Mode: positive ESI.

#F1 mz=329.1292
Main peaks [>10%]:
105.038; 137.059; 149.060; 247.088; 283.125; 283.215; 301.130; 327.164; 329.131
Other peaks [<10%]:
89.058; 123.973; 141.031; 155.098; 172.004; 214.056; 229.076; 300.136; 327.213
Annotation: Best ion formula, uncertain: C21H17N2O2+. This scan alone may not settle the call. Retention time: 2.9 min.
Fragment ions: 329.131 precursor; 229.076 C16H9N2+ loss of C5H8O2; 149.060 C9H9O2+ loss of C12H8N2; 137.059 C8H9O2+ loss of C13H8N2
Possible structures for C21H16N2O2 [M+H]+ (probability): c1ccc(-c2nc(-c3ccco3)c(-c3ccco3)c3c2CCC3)nc1 0.15; something else 0.85

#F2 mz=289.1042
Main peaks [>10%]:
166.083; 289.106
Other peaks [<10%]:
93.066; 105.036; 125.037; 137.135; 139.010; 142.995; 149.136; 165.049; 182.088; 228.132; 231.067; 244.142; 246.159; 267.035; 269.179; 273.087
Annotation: Best ion formula, uncertain: C14H18NaO5+. This scan alone may not settle the call. Retention time: 3.4 min.

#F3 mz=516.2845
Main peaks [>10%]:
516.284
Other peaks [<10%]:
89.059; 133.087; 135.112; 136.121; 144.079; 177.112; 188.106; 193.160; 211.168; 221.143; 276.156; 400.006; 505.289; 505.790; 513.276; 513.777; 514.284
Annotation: Low-mass fragments fit 135.112 C5H15N2O2+, 133.087 C6H13O3+, 89.059 C4H9O2+. Possible markers: 133.087 (polyethylene glycol unit), 89.059 (polyethylene glycol unit). Retention time: 3.3 min.

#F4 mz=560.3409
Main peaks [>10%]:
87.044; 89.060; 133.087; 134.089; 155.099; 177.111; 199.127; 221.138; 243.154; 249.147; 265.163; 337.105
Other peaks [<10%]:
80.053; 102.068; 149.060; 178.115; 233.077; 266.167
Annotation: Best ion formula, uncertain: C28H50NO10+. This scan alone may not settle the call. Retention time: 3.4 min.
Fragment ions: 265.163 C12H25O6+; 249.147 C15H21O3+; 221.138 C10H21O5+; 177.111 C8H17O4+; 149.060 C9H9O2+; 133.087 C6H13O3+; 89.060 C4H9O2+; 87.044 C4H7O2+

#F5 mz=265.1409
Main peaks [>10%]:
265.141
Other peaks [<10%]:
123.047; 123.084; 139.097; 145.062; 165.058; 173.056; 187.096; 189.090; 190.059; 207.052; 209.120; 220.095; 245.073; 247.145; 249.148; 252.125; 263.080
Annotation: Best ion formula, uncertain: C13H22NaO4+. This scan alone may not settle the call. Retention time: 3.0 min.

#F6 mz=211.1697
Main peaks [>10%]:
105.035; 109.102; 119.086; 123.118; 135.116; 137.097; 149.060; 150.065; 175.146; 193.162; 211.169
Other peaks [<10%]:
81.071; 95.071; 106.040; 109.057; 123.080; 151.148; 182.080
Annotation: Ion formula C13H23O2+; adduct and structure open. May be an in-source fragment. Retention time: 3.0 min.

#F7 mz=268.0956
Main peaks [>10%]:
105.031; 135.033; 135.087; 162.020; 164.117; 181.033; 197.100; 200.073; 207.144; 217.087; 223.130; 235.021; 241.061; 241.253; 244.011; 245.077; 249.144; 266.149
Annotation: Best ion formula, uncertain: C16H14NO3+. This scan alone may not settle the call. Retention time: 3.0 min.

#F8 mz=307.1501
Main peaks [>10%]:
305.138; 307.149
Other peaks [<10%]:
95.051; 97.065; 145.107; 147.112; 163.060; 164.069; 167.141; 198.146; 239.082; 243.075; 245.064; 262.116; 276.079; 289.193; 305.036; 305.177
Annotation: Best ion formula, uncertain: C15H24NaO5+. This scan alone may not settle the call. Retention time: 2.9 min.

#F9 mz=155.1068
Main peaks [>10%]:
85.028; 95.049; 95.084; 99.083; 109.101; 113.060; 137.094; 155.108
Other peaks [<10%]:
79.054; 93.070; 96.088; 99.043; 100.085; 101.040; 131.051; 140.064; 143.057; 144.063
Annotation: C9H15O2+; most likely C9H14O2 as [M+H]+. No structure assigned. This scan alone may not settle the call. Retention time: 3.4 min.
Fragment ions: 155.108 precursor; 113.060 C6H9O2+ loss of C3H6; 109.101 C8H13+ loss of CH2O2; 99.043 C5H7O2+ loss of C4H8; 95.084 C7H11+ loss of C2H4O2; 95.049 C6H7O+ loss of C3H8O; 93.070 C7H9+ loss of C2H6O2; 85.028 C4H5O2+ loss of C5H10; 79.054 C6H7+ loss of C3H8O2
Possible structures for C9H14O2 [M+H]+ (probability): 5-pent-1-enyloxolan-2-one, CCCC=CC1CCC(=O)O1 0.13; 5-(3-methylbut-1-enyl)oxolan-2-one, CC(C)C=CC1CCC(=O)O1 0.04; something else 0.83

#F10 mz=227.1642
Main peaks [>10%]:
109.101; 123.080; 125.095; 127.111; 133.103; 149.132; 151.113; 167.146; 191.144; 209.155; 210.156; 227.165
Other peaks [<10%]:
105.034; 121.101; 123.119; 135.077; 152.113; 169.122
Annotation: C13H23O3+; most likely C13H22O3 as [M+H]+. No structure assigned. Retention time: 2.8 min.
Fragment ions: 227.165 precursor; 191.144 C13H19O+ loss of 2 H2O; 169.122 C10H17O2+ loss of C3H6O; 149.132 C11H17+ loss of C2H6O3; 127.111 C8H15O+ loss of C5H8O2; 125.095 C8H13O+ loss of C5H10O2; 123.080 C8H11O+ loss of C5H12O2; 121.101 C9H13+ loss of C4H10O3; 109.101 C8H13+ loss of C5H10O3; 105.034 C7H5O+ loss of C6H18O2
Possible structures for C13H22O3 [M+H]+ (probability): 6,6-dimethyl-2,5,10-undecanetrione, CC(=O)CCCC(C)(C)C(=O)CCC(C)=O 0.19; something else 0.81

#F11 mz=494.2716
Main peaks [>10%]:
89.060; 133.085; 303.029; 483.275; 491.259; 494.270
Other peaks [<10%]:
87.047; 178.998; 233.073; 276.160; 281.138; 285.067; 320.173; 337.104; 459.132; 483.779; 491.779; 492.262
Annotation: Best ion formula, uncertain: C24H41NNaO8+. This ion alone may not settle the call. Retention time: 3.2 min.

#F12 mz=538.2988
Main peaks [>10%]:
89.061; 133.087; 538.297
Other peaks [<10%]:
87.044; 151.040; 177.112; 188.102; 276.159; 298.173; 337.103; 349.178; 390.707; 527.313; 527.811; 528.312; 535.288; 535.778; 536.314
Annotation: Best ion formula, uncertain: C26H45NNaO9+. This ion alone may not settle the call. Retention time: 3.3 min.

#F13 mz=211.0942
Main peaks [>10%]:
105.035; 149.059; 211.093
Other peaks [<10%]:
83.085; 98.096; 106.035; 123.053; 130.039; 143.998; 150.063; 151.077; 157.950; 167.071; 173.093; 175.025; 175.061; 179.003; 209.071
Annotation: Best ion formula, uncertain: C9H16NaO4+. This scan alone may not settle the call. Retention time: 2.9 min.

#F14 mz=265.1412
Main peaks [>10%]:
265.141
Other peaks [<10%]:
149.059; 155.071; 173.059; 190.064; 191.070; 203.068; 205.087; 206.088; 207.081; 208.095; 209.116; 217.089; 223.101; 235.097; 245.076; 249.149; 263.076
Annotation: Best ion formula, uncertain: C13H22NaO4+. This scan alone may not settle the call. Retention time: 2.9 min.

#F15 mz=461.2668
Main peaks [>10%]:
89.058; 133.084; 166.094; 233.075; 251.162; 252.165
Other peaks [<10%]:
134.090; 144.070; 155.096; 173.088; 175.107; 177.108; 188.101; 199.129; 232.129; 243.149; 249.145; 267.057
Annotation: Best ion formula, uncertain: C25H37N2O6+. This scan alone may not settle the call. Retention time: 3.2 min.

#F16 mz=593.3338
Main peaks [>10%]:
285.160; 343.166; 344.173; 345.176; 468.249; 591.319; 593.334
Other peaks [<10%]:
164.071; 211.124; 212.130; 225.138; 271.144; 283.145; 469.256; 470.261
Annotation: C33H45N4O6+; most likely C33H44N4O6 as [M+H]+. No structure assigned. Retention time: 3.5 min.
Fragment ions: 593.334 precursor; 469.256 C28H37O6+ loss of C5H8N4; 468.249 C26H34N3O5+ loss of C7H11NO; 344.173 C19H24N2O4+•; 343.166 C19H23N2O4+; 285.160 C17H21N2O2+; 271.144 C16H19N2O2+; 225.138 C15H17N2+; 211.124 C14H15N2+; 164.071 C9H10NO2+
Possible structures for C33H44N4O6 [M+H]+ (probability): CCC1=C(C)C(=O)NC1CC1=NC(=Cc2[nH]c(CC3NC(=O)C(CC)C3C)c(C)c2CCC(=O)O)C(CCC(=O)O)=C1C (in silico) 0.12; CCC=C(C)C(Cc1[nH]c(C=C2N=C(CC3NC(=O)C(C)=C3CC)C(C)=C2CCC(=O)O)c(CCC(=O)O)c1C)NC=O 0.04; something else 0.84

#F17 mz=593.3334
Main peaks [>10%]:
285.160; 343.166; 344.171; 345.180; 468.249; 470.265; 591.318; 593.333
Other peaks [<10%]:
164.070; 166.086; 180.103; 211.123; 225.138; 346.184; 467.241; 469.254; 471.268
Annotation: C33H45N4O6+; most likely C33H44N4O6 as [M+H]+. No structure assigned. Retention time: 3.5 min.
Fragment ions: 593.333 precursor; 470.265 C26H36N3O5+ loss of C7H9NO; 468.249 C26H34N3O5+ loss of C7H11NO; 467.241 C28H35O6+ loss of C5H10N4; 345.180 C19H25N2O4+; 344.171 C19H24N2O4+•; 343.166 C19H23N2O4+; 285.160 C17H21N2O2+; 225.138 C15H17N2+; 211.123 C14H15N2+; 164.070 C9H10NO2+
Possible structures for C33H44N4O6 [M+H]+ (probability): CCC1=C(C)C(=O)NC1CC1=NC(=Cc2[nH]c(CC3NC(=O)C(CC)C3C)c(C)c2CCC(=O)O)C(CCC(=O)O)=C1C (in silico) 0.12; CCC=C(C)C(Cc1[nH]c(C=C2N=C(CC3NC(=O)C(C)=C3CC)C(C)=C2CCC(=O)O)c(CCC(=O)O)c1C)NC=O 0.04; something else 0.84

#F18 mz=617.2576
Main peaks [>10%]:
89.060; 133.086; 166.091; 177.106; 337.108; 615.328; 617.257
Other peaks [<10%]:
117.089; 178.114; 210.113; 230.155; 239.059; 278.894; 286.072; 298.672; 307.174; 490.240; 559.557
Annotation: Best ion formula, uncertain: C30H42NaO12+. This scan alone may not settle the call. Retention time: 3.5 min.

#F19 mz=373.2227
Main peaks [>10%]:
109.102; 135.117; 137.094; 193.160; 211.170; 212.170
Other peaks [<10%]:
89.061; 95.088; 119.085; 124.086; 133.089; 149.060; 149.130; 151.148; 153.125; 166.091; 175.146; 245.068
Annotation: C19H33O7+; most likely C19H32O7 as [M+H]+. No structure assigned. This scan alone may not settle the call. Retention time: 3.0 min.
Fragment ions: 211.170 C13H23O2+ loss of C6H10O5; 151.148 C11H19+; 149.060 C9H9O2+; 135.117 C10H15+; 119.085 C9H11+; 109.102 C8H13+

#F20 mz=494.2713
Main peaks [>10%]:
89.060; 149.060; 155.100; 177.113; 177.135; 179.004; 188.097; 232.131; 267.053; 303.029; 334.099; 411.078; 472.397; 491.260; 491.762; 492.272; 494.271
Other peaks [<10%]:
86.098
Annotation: Best ion formula, uncertain: C24H41NNaO8+. This ion alone may not settle the call. Retention time: 3.3 min.

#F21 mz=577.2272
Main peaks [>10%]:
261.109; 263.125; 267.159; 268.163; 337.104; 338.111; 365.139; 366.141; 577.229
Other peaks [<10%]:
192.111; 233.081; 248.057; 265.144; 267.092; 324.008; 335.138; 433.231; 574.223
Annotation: Best ion formula, uncertain: C27H38NaO12+. This scan alone may not settle the call. Retention time: 2.9 min.
Fragment ions: 577.229 precursor; 338.111 C18H19NaO5+•; 337.104 C18H18NaO5+; 267.159 C15H23O4+; 265.144 C15H21O4+; 263.125 C13H20NaO4+; 261.109 C13H18NaO4+; 233.081 C13H13O4+

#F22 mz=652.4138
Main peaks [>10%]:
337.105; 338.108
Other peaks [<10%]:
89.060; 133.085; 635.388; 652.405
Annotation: Best ion formula, uncertain: C28H62NO15+. Retention time: 2.9 min.

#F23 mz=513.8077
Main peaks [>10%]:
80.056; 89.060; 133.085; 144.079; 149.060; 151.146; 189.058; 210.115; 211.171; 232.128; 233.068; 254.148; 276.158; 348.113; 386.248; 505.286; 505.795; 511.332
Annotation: Low-mass fragments fit 89.060 C4H9O2+. Possible markers: 89.060 (polyethylene glycol unit). Retention time: 3.3 min.

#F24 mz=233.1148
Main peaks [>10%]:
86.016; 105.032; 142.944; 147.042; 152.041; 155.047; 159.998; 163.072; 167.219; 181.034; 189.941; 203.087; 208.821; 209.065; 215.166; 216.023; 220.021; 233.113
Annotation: Best ion formula, uncertain: C12H18NaO3+. This scan alone may not settle the call. Retention time: 3.1 min.

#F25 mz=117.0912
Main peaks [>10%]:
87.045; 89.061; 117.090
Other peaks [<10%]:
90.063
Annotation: Ion formula C6H13O2+; adduct and structure open. This scan alone may not settle the call. Retention time: 3.3 min.

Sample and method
Organism: Homo sapiens
Acquired on: maXis
Run details: material: feces
Title: Danone fermentation study
